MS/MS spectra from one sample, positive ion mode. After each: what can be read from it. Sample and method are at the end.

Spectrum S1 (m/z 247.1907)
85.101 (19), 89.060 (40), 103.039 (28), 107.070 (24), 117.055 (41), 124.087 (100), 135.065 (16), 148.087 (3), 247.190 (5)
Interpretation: Ion C13H27O4+, likely [M+H]+ of C13H26O4; structure open. RT 628 s.
Fragment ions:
247.190: C13H27O4+ precursor
135.065: C5H11O4+
117.055: C5H9O3+
107.070: C4H11O3+
103.039: C4H7O3+
89.060: C4H9O2+
85.101: C6H13+

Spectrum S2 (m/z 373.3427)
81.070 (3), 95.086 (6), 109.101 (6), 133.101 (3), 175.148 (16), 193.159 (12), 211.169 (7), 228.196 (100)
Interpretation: Tentative formulas, best first: C21H45N2O3+ (94% of fragment height). If C21H45N2O3+: fragment formulas: 228.196 C13H26NO2+, 193.159 C13H21O+, 175.148 C13H19+, 109.101 C8H13+, 95.086 C7H11+. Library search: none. RT 619 s.

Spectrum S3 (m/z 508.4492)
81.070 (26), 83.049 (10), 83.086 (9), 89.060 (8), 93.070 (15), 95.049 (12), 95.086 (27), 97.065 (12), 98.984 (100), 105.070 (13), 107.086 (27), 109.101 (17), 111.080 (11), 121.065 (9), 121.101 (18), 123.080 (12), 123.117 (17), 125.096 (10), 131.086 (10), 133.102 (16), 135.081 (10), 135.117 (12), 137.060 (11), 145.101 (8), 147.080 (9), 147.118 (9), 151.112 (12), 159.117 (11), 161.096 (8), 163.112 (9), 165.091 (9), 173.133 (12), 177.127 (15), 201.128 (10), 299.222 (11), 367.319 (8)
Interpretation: Tentative formulas, best first: C28H63NO4P+ (96% of fragment height). If C28H63NO4P+: main product ions: 177.127 C12H17O+, 173.133 C13H17+, 163.112 C11H15O+, 159.117 C12H15+, 151.112 C10H15O+, 147.118 C11H15+, 145.101 C11H13+, 135.117 C10H15+, 135.081 C9H11O+, 133.102 C10H13+, 131.086 C10H11+, 125.096 C8H13O+, 123.117 C9H15+, 123.080 C8H11O+, 121.101 C9H13+, 121.065 C8H9O+, 111.080 C7H11O+, 109.101 C8H13+, 107.086 C8H11+, 105.070 C8H9+, 98.984 H4O4P+, 97.065 C6H9O+, 95.086 C7H11+, 95.049 C6H7O+, 93.070 C7H9+, 83.086 C6H11+, 83.049 C5H7O+, 81.070 C6H9+. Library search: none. RT 655 s.

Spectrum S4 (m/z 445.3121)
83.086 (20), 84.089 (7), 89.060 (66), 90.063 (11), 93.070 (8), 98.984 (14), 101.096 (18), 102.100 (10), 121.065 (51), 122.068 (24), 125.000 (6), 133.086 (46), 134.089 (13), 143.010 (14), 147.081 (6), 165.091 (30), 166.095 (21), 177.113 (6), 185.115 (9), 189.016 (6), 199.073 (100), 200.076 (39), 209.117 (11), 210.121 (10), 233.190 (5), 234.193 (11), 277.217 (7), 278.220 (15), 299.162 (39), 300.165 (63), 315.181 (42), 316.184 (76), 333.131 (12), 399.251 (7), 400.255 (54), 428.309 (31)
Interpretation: Neutral losses: C2H7N to 400.255. By mass alone: 165.091 C10H13O2+, 133.086 C6H13O3+, 121.065 C8H9O+, 101.096 C6H13O+, 93.070 C7H9+, 89.060 C4H9O2+, 83.086 C6H11+. No formula scored well. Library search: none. RT 631 s.

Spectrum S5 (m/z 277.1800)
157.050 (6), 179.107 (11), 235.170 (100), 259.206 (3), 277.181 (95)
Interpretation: Ion C17H25O3+, likely [M+H]+ of C17H24O3; structure open. RT 632 s.
Fragment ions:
277.181: C17H25O3+ precursor
235.170: C15H23O2+
179.107: C11H15O2+
Chance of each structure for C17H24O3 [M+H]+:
(3,6-ditert-butyl-2-formylphenyl) acetate, CC(=O)Oc1c(C(C)(C)C)ccc(C(C)(C)C)c1C=O 0.09
(2,6-ditert-butyl-4-formylphenyl) acetate, CC(=O)Oc1c(C(C)(C)C)cc(C=O)cc1C(C)(C)C 0.04
CC(=O)OC=C1C=C(C(C)(C)C)C(=O)C(C(C)(C)C)=C1 0.03
none of these 0.84

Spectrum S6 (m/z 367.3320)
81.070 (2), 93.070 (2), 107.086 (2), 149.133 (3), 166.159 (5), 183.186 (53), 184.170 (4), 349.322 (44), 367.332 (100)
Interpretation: Likely 1,13-diazacyclotetracosane-2,14-dione, O=C1CCCCCCCCCCNC(=O)CCCCCCCCCCN1 (C22H42N2O2, [M+H]+). Class: Lactams. RT 567 s.
Fragment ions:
367.332: C22H43N2O2+ precursor
349.322: C22H41N2O+
184.170: C11H22NO+
183.186: C11H23N2+
166.159: C11H20N+
149.133: C11H17+
Chance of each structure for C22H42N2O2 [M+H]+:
1,13-diazacyclotetracosane-2,14-dione, O=C1CCCCCCCCCCNC(=O)CCCCCCCCCCN1 0.77
none of these 0.23

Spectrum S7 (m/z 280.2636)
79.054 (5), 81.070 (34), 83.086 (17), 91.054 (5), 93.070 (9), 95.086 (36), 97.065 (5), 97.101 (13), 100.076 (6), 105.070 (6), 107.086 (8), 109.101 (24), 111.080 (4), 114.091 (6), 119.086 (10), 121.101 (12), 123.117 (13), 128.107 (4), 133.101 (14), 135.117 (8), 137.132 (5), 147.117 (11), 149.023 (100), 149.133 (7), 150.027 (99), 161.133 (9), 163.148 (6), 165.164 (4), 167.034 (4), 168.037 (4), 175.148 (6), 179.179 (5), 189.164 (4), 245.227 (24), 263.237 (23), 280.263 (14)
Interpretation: Best ion formula, uncertain: C18H34NO+. RT 613 s.
Fragment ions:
280.263: C18H34NO+ precursor
263.237: C18H31O+
245.227: C18H29+
179.179: C13H23+
165.164: C12H21+
163.148: C12H19+
149.133: C11H17+
147.117: C11H15+
137.132: C10H17+
135.117: C10H15+
133.101: C10H13+
128.107: C7H14NO+
123.117: C9H15+
121.101: C9H13+
119.086: C9H11+
114.091: C6H12NO+
111.080: C7H11O+
109.101: C8H13+
107.086: C8H11+
105.070: C8H9+
100.076: C5H10NO+
97.101: C7H13+
97.065: C6H9O+
95.086: C7H11+
93.070: C7H9+
91.054: C7H7+
83.086: C6H11+
81.070: C6H9+
79.054: C6H7+

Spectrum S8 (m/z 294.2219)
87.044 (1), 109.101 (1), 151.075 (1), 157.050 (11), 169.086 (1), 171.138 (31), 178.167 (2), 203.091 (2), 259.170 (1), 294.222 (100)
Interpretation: No formula scored well. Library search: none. RT 536 s.

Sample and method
Source given for the study: environmental samples
MS platform: Q Exactive
Study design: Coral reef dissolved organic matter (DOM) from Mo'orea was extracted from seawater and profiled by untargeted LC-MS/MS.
Method: Q Exactive LC-MS/MS, PPL extract
Setting: coral reef, Mo'orea
Material: seawater DOM (PPL extract)
Dataset: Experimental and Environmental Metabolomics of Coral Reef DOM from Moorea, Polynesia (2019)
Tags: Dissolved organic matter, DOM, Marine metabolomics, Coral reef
